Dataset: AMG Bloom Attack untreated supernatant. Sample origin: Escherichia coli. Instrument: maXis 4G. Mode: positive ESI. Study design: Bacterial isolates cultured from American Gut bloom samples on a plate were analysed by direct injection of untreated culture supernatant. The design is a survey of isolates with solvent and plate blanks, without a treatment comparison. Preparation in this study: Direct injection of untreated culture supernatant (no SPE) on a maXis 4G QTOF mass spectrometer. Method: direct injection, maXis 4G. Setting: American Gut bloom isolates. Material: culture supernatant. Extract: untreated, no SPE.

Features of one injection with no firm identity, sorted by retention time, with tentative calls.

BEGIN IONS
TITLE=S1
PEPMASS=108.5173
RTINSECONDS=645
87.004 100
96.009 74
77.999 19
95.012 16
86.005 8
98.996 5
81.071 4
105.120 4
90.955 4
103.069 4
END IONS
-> Unknown.

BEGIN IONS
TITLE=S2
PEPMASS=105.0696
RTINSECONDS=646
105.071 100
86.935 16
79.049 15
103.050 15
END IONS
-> The ion is C8H9+. A better scan would help confirm this.

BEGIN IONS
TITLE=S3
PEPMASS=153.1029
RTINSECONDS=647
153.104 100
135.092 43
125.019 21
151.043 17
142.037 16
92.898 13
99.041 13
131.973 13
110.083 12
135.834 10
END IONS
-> Neutral losses: H2O to 135.092. Fragments with one fitting formula: 135.092 C8H11N2+.

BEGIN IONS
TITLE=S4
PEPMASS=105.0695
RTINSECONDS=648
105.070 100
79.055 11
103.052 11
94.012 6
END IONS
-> The ion is C8H9+. A better scan would help confirm this.

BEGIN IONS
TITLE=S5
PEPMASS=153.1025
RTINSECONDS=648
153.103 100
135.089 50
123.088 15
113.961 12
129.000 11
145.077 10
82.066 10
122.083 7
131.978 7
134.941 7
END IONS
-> C8H13N2O+; most likely C8H12N2O as [M+H]+. No structure assigned.

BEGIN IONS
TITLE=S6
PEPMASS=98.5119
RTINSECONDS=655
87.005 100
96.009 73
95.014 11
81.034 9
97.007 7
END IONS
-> Unassigned.

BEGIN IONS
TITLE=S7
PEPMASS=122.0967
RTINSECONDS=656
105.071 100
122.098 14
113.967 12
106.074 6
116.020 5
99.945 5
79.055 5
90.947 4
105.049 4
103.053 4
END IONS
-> The ion is C8H12N+. Likely class: Benzene and substituted derivatives. A better scan would help confirm this. Estimated probability 0.96.
Assigned peaks: 79.055 C6H7+; 105.071 C8H9+

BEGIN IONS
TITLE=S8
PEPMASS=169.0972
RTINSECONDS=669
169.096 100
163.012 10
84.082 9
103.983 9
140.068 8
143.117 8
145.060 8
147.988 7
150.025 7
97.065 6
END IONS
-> Best ion formula, uncertain: C8H13N2O2+. A better scan would help confirm this.

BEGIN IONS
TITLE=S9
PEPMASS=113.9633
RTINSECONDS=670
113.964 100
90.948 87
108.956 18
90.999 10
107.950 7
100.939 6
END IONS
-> Likely iron adduct ion: FeC2H4NO+. Estimated probability 0.94.

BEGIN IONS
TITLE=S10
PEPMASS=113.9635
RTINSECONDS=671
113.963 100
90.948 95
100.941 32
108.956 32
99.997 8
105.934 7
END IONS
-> Likely iron adduct ion: FeC2H4NO+. A better scan would help confirm this. Estimated probability 0.93.

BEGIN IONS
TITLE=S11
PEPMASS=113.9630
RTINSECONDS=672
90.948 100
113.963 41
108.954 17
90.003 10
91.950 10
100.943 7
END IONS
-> Likely iron adduct ion: FeC2H4NO+. A better scan would help confirm this. Estimated probability 0.90.

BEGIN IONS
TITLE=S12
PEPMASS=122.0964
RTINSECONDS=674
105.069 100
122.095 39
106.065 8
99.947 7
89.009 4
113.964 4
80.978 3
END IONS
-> The ion is C8H12N+. Likely class: Benzene and substituted derivatives. A better scan would help confirm this. Estimated probability 0.94.
Assigned peaks: 105.069 C8H9+; 106.065 C7H8N+; 122.095 C8H12N+ precursor

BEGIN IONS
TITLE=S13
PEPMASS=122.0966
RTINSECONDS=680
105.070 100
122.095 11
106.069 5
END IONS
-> The ion is C8H12N+. Likely class: Benzene and substituted derivatives. A better scan would help confirm this. Estimated probability 0.98.
Assigned peaks: 105.070 C8H9+

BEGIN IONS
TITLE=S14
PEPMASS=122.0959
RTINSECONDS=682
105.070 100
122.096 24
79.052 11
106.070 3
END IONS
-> Best ion formula, uncertain: C8H12N+. A better scan would help confirm this. Estimated probability 0.81.
Assigned peaks: 105.070 C8H9+; 122.096 C8H12N+ precursor

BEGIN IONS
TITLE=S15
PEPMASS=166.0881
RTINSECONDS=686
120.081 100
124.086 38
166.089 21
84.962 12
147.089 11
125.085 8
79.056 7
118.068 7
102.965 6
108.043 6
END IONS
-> Neutral losses: CH2O2 to 120.081. Fragments with one fitting formula: 120.081 C8H10N+. Often a marker: 120.081 (phenylalanine immonium); isomers are possible.

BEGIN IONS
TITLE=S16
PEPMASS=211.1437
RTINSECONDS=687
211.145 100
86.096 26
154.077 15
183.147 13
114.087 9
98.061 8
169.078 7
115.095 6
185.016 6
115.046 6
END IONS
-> [M+H]+ of C11H18N2O2; a weak lead is Cyclo(proline-leucine), CC(C)CC1NC(=O)C2CCCN2C1=O or something close to it.

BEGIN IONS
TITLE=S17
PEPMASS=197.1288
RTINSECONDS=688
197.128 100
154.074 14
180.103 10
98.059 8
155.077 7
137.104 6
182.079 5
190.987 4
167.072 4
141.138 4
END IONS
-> C10H17N2O2+; most likely C10H16N2O2 as [M+H]+. No structure assigned.

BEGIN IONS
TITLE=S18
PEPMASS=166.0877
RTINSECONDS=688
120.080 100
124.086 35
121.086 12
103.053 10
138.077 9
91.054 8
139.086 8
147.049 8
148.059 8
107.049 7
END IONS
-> Best ion formula, uncertain: C9H12NO2+. A better scan would help confirm this.

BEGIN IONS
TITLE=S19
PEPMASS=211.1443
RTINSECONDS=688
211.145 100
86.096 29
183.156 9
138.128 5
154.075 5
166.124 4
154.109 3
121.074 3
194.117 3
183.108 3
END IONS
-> C11H19N2O2+; most likely C11H18N2O2 as [M+H]+. No structure assigned. Likely class: Carboxylic acids and derivatives. Estimated probability 0.90.
Assigned peaks: 86.096 C5H12N+; 138.128 C9H16N+; 154.075 C7H10N2O2+•; 194.117 C11H16NO2+; 211.145 C11H19N2O2+ precursor

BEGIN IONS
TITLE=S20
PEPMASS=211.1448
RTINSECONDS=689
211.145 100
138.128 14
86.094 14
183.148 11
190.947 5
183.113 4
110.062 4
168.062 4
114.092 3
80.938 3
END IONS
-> [M+H]+ of C11H18N2O2; a weak lead is Cyclo(proline-leucine), CC(C)CC1NC(=O)C2CCCN2C1=O or something close to it.

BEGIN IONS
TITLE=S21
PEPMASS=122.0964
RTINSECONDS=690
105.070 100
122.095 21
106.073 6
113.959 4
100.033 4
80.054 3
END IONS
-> The ion is C8H12N+. Likely class: Benzene and substituted derivatives. A better scan would help confirm this. Estimated probability 0.98.
Assigned peaks: 105.070 C8H9+; 122.095 C8H12N+ precursor

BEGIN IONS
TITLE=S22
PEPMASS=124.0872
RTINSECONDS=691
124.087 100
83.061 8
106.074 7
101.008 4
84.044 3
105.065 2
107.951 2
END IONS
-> The ion is C6H10N3+. A better scan would help confirm this.

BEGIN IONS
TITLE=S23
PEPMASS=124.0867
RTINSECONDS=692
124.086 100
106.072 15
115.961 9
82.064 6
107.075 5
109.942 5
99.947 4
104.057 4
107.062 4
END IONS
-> C6H10N3+; most likely C6H9N3 as [M+H]+. No structure assigned.

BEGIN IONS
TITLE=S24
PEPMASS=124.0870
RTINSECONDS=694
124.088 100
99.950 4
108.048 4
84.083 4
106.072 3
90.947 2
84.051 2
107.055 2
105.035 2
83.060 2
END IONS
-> Best ion formula, uncertain: C6H10N3+.

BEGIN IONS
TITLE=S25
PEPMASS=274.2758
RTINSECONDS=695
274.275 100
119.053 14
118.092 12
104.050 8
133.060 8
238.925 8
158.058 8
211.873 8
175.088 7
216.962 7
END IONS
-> The ion is C16H36NO2+. A better scan would help confirm this.

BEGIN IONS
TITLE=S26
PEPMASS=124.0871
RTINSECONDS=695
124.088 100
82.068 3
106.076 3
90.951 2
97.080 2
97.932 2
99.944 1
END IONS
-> C6H10N3+; most likely C6H9N3 as [M+H]+. No structure assigned.

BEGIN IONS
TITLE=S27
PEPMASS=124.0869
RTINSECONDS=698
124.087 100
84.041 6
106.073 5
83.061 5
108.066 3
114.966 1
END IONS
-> Best ion formula, uncertain: C6H10N3+.

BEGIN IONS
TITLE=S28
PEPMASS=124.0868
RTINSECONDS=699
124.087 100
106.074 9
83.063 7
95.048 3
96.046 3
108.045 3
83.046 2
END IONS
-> The ion is C6H10N3+. A better scan would help confirm this.

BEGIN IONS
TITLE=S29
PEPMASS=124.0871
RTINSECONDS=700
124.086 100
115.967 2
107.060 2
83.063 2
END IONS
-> The ion is C6H10N3+.

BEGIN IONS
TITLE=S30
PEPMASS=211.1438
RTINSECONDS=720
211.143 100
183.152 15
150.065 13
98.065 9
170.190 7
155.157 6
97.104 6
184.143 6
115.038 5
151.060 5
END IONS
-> The ion is C11H19N2O2+. A better scan would help confirm this.

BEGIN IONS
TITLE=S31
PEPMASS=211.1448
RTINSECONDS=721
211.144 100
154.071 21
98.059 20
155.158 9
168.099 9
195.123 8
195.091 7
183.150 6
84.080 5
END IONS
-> Best ion formula, uncertain: C11H19N2O2+.

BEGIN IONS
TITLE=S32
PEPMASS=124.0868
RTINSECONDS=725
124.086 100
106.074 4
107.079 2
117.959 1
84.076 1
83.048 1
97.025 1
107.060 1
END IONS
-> C6H10N3+; most likely C6H9N3 as [M+H]+. No structure assigned.

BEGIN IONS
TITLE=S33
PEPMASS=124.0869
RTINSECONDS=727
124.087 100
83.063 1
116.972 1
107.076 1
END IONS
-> Best ion formula, uncertain: C6H10N3+.

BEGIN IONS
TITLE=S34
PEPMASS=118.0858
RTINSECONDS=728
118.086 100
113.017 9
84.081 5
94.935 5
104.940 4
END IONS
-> Best ion formula, uncertain: C5H12NO2+. A better scan would help confirm this.
